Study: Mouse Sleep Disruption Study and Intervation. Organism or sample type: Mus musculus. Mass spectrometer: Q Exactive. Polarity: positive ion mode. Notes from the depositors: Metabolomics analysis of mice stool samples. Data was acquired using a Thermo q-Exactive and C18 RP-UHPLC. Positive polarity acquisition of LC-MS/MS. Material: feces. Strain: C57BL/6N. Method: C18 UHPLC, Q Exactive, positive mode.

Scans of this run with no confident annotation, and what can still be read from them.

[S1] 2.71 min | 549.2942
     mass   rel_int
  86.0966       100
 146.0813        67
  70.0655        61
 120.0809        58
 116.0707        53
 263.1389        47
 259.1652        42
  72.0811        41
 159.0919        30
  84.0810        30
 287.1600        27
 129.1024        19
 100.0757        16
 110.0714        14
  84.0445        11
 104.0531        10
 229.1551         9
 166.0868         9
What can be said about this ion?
Likely formula C27H40N4O8 ([M+H]+, ion C27H41N4O8+). (p = 0.70).
Peak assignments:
- 70.0655 C4H8N+
- 72.0811 C4H10N+
- 84.0445 C4H6NO+
- 84.0810 C5H10N+
- 86.0966 C5H12N+
- 100.0757 C5H10NO+
- 110.0714 C5H8N3+
- 116.0707 C5H10NO2+
- 146.0813 C6H12NO3+
- 159.0919 C10H11N2+
- 166.0868 C9H12NO2+
- 229.1551 C11H21N2O3+
- 259.1652 C12H23N2O4+
- 263.1389 C14H19N2O3+
- 287.1600 C13H23N2O5+

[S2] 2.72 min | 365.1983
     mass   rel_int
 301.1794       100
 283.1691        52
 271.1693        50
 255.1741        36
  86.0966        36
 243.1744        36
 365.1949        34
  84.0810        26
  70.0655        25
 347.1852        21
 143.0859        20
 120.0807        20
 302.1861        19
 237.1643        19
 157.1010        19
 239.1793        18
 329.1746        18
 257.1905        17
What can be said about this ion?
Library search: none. Ranked ion formulas (unconfirmed): C21H25N4O2+ (score 0.27, explains 96%). Small ions: 157.1010 C12H13+, 143.0859 C11H11+, 86.0966 C5H12N+, 84.0810 C5H10N+, 70.0655 C4H8N+. Often a marker: 86.0966 (leucine or isoleucine immonium), 84.0810 (lysine or pipecolate immonium), 70.0655 (proline immonium); isomers are possible.

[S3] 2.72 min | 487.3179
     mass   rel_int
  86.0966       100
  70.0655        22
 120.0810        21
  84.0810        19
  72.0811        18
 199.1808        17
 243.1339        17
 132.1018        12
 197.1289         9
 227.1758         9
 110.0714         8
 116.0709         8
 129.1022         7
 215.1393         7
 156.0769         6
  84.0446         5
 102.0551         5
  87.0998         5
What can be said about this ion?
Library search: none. No confident formula. Small ions: 116.0709 C5H10NO2+, 102.0551 C4H8NO2+, 86.0966 C5H12N+, 84.0810 C5H10N+, 84.0446 C4H6NO+, 72.0811 C4H10N+, 70.0655 C4H8N+. Often a marker: 86.0966 (leucine or isoleucine immonium), 84.0810 (lysine or pipecolate immonium), 70.0655 (proline immonium); isomers are possible.

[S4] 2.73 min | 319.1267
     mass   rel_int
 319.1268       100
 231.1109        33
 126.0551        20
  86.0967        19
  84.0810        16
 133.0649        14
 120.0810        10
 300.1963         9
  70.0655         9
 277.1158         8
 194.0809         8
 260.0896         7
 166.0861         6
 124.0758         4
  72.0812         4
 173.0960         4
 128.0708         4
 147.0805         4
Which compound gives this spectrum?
Likely formula C14H20N2O5 ([M+Na]+, ion C14H20N2NaO5+). This scan alone may not settle the call. (p = 0.83).
Peak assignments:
- 70.0655 C4H8N+
- 72.0812 C4H10N+
- 84.0810 C5H10N+
- 86.0967 C5H12N+
- 124.0758 C7H10NO+
- 126.0551 C6H8NO2+
- 128.0708 C6H10NO2+
- 133.0649 C9H9O+
- 147.0805 C10H11O+
- 166.0861 C9H12NO2+
- 173.0960 C12H13O+
- 194.0809 C10H12NO3+
- 231.1109 C11H16N2NaO2+ loss of C3H4O3
- 260.0896 C12H15NNaO4+ loss of C2H5NO
- 277.1158 C12H18N2NaO4+ loss of C2H2O
- 319.1268 C14H20N2NaO5+ (precursor)

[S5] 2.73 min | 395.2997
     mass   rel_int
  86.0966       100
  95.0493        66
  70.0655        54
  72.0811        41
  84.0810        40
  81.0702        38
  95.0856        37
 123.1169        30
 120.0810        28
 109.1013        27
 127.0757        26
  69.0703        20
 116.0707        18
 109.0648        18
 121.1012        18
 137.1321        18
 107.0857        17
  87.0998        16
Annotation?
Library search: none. No confident formula. Small ions: 137.1321 C10H17+, 123.1169 C9H15+, 121.1012 C9H13+, 116.0707 C5H10NO2+, 109.1013 C8H13+, 107.0857 C8H11+, 95.0856 C7H11+, 86.0966 C5H12N+, 84.0810 C5H10N+, 81.0702 C6H9+, 72.0811 C4H10N+, 70.0655 C4H8N+, 69.0703 C5H9+. Often a marker: 86.0966 (leucine or isoleucine immonium), 84.0810 (lysine or pipecolate immonium), 70.0655 (proline immonium); isomers are possible.

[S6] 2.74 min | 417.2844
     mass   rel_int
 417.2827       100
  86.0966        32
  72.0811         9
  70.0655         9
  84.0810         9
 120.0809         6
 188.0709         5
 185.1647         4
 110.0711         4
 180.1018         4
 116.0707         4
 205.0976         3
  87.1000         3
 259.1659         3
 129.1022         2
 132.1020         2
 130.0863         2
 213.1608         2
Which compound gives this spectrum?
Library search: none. No confident formula. Small ions: 116.0707 C5H10NO2+, 110.0711 C5H8N3+, 86.0966 C5H12N+, 84.0810 C5H10N+, 72.0811 C4H10N+, 70.0655 C4H8N+. Often a marker: 86.0966 (leucine or isoleucine immonium), 84.0810 (lysine or pipecolate immonium), 70.0655 (proline immonium); isomers are possible.

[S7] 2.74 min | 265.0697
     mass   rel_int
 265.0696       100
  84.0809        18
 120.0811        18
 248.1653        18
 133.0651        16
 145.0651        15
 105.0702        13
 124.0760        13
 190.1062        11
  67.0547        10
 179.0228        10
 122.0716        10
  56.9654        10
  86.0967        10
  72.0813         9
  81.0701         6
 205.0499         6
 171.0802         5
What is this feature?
Composition C12H10N4NaO2+; not identified further. This ion alone may not settle the call.

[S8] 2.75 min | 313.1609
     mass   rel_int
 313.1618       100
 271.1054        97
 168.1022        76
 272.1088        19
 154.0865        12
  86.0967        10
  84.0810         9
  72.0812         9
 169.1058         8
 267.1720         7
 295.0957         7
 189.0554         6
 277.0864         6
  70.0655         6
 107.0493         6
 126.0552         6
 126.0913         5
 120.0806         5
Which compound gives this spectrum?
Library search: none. No confident formula. Small ions: 86.0967 C5H12N+, 84.0810 C5H10N+, 72.0812 C4H10N+, 70.0655 C4H8N+.

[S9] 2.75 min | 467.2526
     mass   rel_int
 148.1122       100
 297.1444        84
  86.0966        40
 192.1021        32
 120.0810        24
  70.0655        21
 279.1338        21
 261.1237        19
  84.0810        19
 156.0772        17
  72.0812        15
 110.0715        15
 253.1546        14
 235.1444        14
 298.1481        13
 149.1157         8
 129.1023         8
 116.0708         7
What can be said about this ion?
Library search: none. No confident formula. Small ions: 148.1122 C10H14N+, 116.0708 C5H10NO2+, 86.0966 C5H12N+, 84.0810 C5H10N+, 72.0812 C4H10N+, 70.0655 C4H8N+. Often a marker: 86.0966 (leucine or isoleucine immonium), 84.0810 (lysine or pipecolate immonium), 70.0655 (proline immonium); isomers are possible.

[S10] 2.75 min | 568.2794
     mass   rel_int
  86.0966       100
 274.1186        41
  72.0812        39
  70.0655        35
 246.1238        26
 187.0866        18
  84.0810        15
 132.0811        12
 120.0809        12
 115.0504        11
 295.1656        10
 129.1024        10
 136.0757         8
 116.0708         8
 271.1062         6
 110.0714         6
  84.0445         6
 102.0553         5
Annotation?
Best ion formula, uncertain: C29H38N5O7+. (p = 0.68).
Peak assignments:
- 70.0655 C4H8N+
- 72.0812 C4H10N+
- 84.0445 C4H6NO+
- 84.0810 C5H10N+
- 86.0966 C5H12N+
- 102.0553 C4H8NO2+
- 110.0714 C5H8N3+
- 115.0504 C4H7N2O2+
- 116.0708 C5H10NO2+
- 132.0811 C9H10N+
- 136.0757 C8H10NO+
- 187.0866 C11H11N2O+
- 246.1238 C13H16N3O2+
- 274.1186 C14H16N3O3+
- 295.1656 C15H23N2O4+

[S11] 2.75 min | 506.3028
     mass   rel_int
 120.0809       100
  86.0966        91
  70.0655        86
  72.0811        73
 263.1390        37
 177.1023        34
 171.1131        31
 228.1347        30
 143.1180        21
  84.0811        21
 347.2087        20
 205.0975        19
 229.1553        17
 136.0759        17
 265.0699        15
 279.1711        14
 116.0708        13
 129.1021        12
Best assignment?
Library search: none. No confident formula. Small ions: 116.0708 C5H10NO2+, 86.0966 C5H12N+, 84.0811 C5H10N+, 72.0811 C4H10N+, 70.0655 C4H8N+. Often a marker: 86.0966 (leucine or isoleucine immonium), 84.0811 (lysine or pipecolate immonium), 70.0655 (proline immonium); isomers are possible.

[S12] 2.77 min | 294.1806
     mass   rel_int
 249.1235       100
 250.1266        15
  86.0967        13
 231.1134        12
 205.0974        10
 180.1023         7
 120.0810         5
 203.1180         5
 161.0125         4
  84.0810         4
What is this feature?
Tentatively CN(C)C1CC(C(C)(C)CO)Nc2ccc([N+](=O)[O-])cc21 (C15H23N3O3, [M+H]+). (p = 0.59).
Peak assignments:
- 84.0810 C5H10N+
- 86.0967 C5H12N+
- 180.1023 C10H14NO2+
- 203.1180 C12H15N2O+ loss of C3H9NO2
- 205.0974 C11H13N2O2+ loss of C4H11NO
- 231.1134 C13H15N2O2+ loss of C2H9NO
- 249.1235 C13H17N2O3+ loss of C2H7N

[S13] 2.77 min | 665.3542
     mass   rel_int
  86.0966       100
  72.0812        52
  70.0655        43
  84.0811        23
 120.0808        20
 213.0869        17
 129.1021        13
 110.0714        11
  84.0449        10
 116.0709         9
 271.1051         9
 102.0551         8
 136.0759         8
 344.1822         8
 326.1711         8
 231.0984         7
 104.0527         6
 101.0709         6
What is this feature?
Likely formula C31H48N6O10 ([M+H]+, ion C31H49N6O10+). (p = 0.80).
Candidates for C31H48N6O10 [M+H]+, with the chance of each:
- CCC(C)C(NC(=O)C(NC(=O)C(N)CCC(=O)O)C(C)O)C(=O)NC(C(=O)NCC(=O)NC(Cc1ccccc1)C(=O)O)C(C)C (in silico): 10%
- other: 90%
Peak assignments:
- 70.0655 C4H8N+
- 72.0812 C4H10N+
- 84.0449 C4H6NO+
- 84.0811 C5H10N+
- 86.0966 C5H12N+
- 101.0709 C4H9N2O+
- 102.0551 C4H8NO2+
- 110.0714 C5H8N3+
- 116.0709 C5H10NO2+
- 136.0759 C8H10NO+
- 213.0869 C9H13N2O4+
- 271.1051 C10H15N4O5+
- 326.1711 C15H24N3O5+
- 344.1822 C15H26N3O6+

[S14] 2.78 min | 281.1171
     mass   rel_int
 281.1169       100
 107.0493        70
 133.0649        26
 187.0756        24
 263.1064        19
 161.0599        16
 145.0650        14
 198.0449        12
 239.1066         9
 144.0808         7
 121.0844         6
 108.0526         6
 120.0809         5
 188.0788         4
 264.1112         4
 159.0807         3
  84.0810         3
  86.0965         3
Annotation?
Composition C18H17O3+; not identified further. (p = 1.00).
Candidates, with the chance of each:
- Enterolactone, O=C1OCC(Cc2cccc(O)c2)C1Cc1cccc(O)c1 as [M+H-H2O]+: 24%
- O=CC(=Cc1ccc(O)cc1)CC=Cc1ccc(O)cc1 as [M+H]+: 9%
- other: 67%
Peak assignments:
- 107.0493 C7H7O+
- 133.0649 C9H9O+
- 145.0650 C10H9O+
- 159.0807 C11H11O+
- 161.0599 C10H9O2+
- 187.0756 C12H11O2+ loss of C6H6O
- 239.1066 C16H15O2+ loss of C2H2O
- 263.1064 C18H15O2+ loss of H2O
- 281.1169 C18H17O3+ (precursor)

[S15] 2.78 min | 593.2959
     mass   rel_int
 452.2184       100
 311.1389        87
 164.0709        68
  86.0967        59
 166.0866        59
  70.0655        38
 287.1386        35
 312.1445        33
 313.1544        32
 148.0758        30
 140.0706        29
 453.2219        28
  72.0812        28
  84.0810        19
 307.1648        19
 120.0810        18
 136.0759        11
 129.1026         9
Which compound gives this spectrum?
Likely formula C32H40N4O7 ([M+H]+, ion C32H41N4O7+). This scan alone may not settle the call. (p = 0.79).
Peak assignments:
- 70.0655 C4H8N+
- 72.0812 C4H10N+
- 84.0810 C5H10N+
- 86.0967 C5H12N+
- 136.0759 C8H10NO+
- 140.0706 C7H10NO2+
- 148.0758 C9H10NO+
- 164.0709 C9H10NO2+
- 166.0866 C9H12NO2+
- 287.1386 C16H19N2O3+
- 307.1648 C16H23N2O4+
- 311.1389 C18H19N2O3+
- 313.1544 C18H21N2O3+
- 452.2184 C25H30N3O5+

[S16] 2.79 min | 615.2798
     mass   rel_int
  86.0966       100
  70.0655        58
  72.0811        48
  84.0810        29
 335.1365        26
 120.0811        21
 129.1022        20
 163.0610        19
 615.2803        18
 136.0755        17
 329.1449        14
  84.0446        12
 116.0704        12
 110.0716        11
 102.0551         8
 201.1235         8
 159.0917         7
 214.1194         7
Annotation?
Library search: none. No confident formula. Small ions: 159.0917 C10H11N2+, 116.0704 C5H10NO2+, 102.0551 C4H8NO2+, 86.0966 C5H12N+, 84.0810 C5H10N+, 84.0446 C4H6NO+, 72.0811 C4H10N+, 70.0655 C4H8N+. Often a marker: 86.0966 (leucine or isoleucine immonium), 84.0810 (lysine or pipecolate immonium), 70.0655 (proline immonium); isomers are possible.

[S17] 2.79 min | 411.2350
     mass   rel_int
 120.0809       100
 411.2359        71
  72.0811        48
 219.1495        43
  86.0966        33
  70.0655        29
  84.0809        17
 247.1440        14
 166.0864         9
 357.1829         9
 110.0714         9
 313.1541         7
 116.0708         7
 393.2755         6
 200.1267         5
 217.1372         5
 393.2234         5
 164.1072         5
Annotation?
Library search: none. Ranked ion formulas (unconfirmed): C17H35N2O9+ (score 0.19, explains 80%). Small ions: 116.0708 C5H10NO2+, 86.0966 C5H12N+, 84.0809 C5H10N+, 72.0811 C4H10N+, 70.0655 C4H8N+. Often a marker: 86.0966 (leucine or isoleucine immonium), 84.0809 (lysine or pipecolate immonium), 70.0655 (proline immonium); isomers are possible.

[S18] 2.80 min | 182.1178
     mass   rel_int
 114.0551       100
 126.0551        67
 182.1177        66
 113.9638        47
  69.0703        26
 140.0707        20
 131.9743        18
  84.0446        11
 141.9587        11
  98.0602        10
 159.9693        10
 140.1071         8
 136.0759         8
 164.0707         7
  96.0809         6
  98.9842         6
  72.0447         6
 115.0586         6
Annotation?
Likely formula C10H15NO2 ([M+H]+, ion C10H16NO2+). (p = 0.89).
Peak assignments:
- 69.0703 C5H9+
- 72.0447 C3H6NO+
- 84.0446 C4H6NO+ loss of C6H10O
- 96.0809 C6H10N+ loss of C4H6O2
- 98.0602 C5H8NO+ loss of C5H8O
- 114.0551 C5H8NO2+ loss of C5H8
- 126.0551 C6H8NO2+ loss of C4H8
- 136.0759 C8H10NO+ loss of C2H6O
- 140.0707 C7H10NO2+ loss of C3H6
- 140.1071 C8H14NO+ loss of C2H2O
- 182.1177 C10H16NO2+ (precursor)

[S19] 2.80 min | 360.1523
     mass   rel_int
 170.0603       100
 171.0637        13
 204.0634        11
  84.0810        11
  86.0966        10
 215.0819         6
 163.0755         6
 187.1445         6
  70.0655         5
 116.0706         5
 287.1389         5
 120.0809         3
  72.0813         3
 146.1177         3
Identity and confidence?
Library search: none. No confident formula. Small ions: 86.0966 C5H12N+, 84.0810 C5H10N+, 70.0655 C4H8N+.

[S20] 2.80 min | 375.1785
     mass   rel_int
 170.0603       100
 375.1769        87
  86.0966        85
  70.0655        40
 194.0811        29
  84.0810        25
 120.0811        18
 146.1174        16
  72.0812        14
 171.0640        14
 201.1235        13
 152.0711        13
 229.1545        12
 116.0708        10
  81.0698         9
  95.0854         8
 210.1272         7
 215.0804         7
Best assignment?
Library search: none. No confident formula. Small ions: 116.0708 C5H10NO2+, 95.0854 C7H11+, 86.0966 C5H12N+, 84.0810 C5H10N+, 81.0698 C6H9+, 72.0812 C4H10N+, 70.0655 C4H8N+. Often a marker: 86.0966 (leucine or isoleucine immonium), 84.0810 (lysine or pipecolate immonium), 70.0655 (proline immonium); isomers are possible.

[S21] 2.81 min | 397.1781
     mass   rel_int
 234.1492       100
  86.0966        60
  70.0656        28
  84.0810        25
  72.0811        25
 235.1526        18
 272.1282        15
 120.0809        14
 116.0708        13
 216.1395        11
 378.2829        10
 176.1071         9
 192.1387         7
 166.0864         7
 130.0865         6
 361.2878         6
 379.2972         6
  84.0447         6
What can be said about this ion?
Best ion formula, uncertain: C19H29N2O5S+. Likely class: Carboxylic acids and derivatives. This scan alone may not settle the call. (p = 0.77).
Peak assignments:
- 70.0656 C4H8N+
- 72.0811 C4H10N+
- 84.0447 C4H6NO+
- 84.0810 C5H10N+
- 86.0966 C5H12N+
- 116.0708 C5H10NO2+
- 166.0864 C9H12NO2+
- 176.1071 C11H14NO+
- 192.1387 C12H18NO+
- 216.1395 C14H18NO+
- 234.1492 C14H20NO2+
- 272.1282 C16H18NO3+

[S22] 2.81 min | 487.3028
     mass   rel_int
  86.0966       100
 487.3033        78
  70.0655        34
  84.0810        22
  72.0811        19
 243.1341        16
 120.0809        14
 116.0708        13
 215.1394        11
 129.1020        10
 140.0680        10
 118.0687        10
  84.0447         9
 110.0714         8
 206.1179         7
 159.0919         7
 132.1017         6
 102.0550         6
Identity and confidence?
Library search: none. No confident formula. Small ions: 159.0919 C10H11N2+, 116.0708 C5H10NO2+, 102.0550 C4H8NO2+, 86.0966 C5H12N+, 84.0810 C5H10N+, 84.0447 C4H6NO+, 72.0811 C4H10N+, 70.0655 C4H8N+. Often a marker: 86.0966 (leucine or isoleucine immonium), 84.0810 (lysine or pipecolate immonium), 70.0655 (proline immonium); isomers are possible.

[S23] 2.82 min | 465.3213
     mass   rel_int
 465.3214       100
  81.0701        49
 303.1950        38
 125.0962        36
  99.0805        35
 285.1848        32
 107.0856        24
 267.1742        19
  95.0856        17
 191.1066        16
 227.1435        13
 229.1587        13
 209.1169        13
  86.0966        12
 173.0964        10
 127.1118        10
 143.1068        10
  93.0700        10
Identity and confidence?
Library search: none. No confident formula. Small ions: 107.0856 C8H11+, 95.0856 C7H11+, 93.0700 C7H9+, 86.0966 C5H12N+, 81.0701 C6H9+. Often a marker: 86.0966 (leucine or isoleucine immonium); isomers are possible.

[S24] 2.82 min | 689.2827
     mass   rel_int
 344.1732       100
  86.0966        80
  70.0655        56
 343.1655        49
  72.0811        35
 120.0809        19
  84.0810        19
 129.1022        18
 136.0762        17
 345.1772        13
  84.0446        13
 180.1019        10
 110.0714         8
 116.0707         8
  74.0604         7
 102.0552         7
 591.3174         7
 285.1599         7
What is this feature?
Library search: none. No confident formula. Small ions: 136.0762 C8H10NO+, 116.0707 C5H10NO2+, 102.0552 C4H8NO2+, 86.0966 C5H12N+, 84.0810 C5H10N+, 84.0446 C4H6NO+, 74.0604 C3H8NO+, 72.0811 C4H10N+, 70.0655 C4H8N+. Often a marker: 136.0762 (tyrosine immonium), 86.0966 (leucine or isoleucine immonium), 84.0810 (lysine or pipecolate immonium); isomers are possible.

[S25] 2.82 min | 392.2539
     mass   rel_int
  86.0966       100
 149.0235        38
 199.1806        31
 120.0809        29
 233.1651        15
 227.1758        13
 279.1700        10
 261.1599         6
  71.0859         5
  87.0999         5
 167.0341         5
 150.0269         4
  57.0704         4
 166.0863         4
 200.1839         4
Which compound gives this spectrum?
[M+H]+ of C21H33N3O4; a weak lead is Leu-Leu-Phe, CC(C)CC(N)C(=O)NC(CC(C)C)C(=O)NC(Cc1ccccc1)C(=O)O or something close to it. Likely class: Polypeptides. (p = 0.52).
Candidates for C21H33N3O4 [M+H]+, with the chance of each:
- Leu-Leu-Phe, CC(C)CC(N)C(=O)NC(CC(C)C)C(=O)NC(Cc1ccccc1)C(=O)O: 23%
- Leu-Ile-Phe, CCC(C)C(NC(=O)C(N)CC(C)C)C(=O)NC(Cc1ccccc1)C(=O)O: 10%
- Ile-Leu-Phe, CCC(C)C(N)C(=O)NC(CC(C)C)C(=O)NC(Cc1ccccc1)C(=O)O: 6%
- Ile-Ile-Phe, CCC(C)C(N)C(=O)NC(C(=O)NC(Cc1ccccc1)C(=O)O)C(C)CC: 6%
- other: 55%
Peak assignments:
- 57.0704 C4H9+
- 71.0859 C5H11+
- 86.0966 C5H12N+
- 149.0235 C8H5O3+
- 166.0863 C9H12NO2+
- 167.0341 C8H7O4+
- 199.1806 C11H23N2O+
- 227.1758 C12H23N2O2+
- 233.1651 C14H21N2O+
- 261.1599 C15H21N2O2+
- 279.1700 C15H23N2O3+
